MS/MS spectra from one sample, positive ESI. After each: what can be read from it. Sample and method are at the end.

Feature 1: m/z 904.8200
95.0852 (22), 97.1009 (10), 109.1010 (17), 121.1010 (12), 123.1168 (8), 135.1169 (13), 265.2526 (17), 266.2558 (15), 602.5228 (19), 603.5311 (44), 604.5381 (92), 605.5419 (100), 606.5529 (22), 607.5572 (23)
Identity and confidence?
Best ion formula, uncertain: C57H108NO6+. What was isolated is the M+2 isotope of that ion. Elutes at 28.0 min.

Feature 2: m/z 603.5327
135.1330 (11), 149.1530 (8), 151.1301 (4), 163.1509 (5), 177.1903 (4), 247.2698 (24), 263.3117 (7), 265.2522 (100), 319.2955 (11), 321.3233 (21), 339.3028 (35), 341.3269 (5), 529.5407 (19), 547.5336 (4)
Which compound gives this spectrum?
Best ion formula, uncertain: C39H71O4+. Elutes at 28.0 min.

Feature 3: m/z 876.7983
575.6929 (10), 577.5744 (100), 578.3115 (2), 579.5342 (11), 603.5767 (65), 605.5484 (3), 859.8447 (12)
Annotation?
Ion formula C55H106NO6+; adduct and structure open. This scan alone may not settle the call. Elutes at 28.1 min.

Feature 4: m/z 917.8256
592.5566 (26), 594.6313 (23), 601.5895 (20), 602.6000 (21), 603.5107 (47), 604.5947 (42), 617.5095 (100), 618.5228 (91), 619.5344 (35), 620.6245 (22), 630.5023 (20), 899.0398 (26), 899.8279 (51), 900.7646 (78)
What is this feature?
Best ion formula, uncertain: C57H109N2O6+. This scan alone may not settle the call. Elutes at 28.1 min.

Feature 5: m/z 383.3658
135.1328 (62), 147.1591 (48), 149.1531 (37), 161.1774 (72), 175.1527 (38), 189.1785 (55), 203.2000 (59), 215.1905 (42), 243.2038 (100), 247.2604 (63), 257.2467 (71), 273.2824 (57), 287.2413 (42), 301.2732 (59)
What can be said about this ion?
Ion formula C28H47+; adduct and structure open. This scan alone may not settle the call. Some main peaks are unassigned, so the spectrum may be mixed. Elutes at 28.2 min.

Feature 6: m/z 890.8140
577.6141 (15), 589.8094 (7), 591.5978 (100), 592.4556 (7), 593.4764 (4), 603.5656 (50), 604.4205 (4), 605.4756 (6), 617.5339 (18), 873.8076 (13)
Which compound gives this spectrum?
Best ion formula, uncertain: C56H108NO6+. Elutes at 28.2 min.

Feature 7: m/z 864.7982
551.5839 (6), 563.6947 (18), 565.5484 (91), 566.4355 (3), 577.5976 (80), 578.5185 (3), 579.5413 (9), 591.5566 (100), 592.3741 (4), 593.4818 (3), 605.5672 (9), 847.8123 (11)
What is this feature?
Ion formula C54H106NO6+; adduct and structure open. This scan alone may not settle the call. Elutes at 28.2 min.

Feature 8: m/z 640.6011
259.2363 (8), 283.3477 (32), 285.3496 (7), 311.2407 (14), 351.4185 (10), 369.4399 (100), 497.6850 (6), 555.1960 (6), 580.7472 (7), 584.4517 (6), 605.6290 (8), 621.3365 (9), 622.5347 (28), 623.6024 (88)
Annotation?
Best ion formula, uncertain: C43H78NO2+. This scan alone may not settle the call. Elutes at 28.3 min.

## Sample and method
Species: Homo sapiens
Preparation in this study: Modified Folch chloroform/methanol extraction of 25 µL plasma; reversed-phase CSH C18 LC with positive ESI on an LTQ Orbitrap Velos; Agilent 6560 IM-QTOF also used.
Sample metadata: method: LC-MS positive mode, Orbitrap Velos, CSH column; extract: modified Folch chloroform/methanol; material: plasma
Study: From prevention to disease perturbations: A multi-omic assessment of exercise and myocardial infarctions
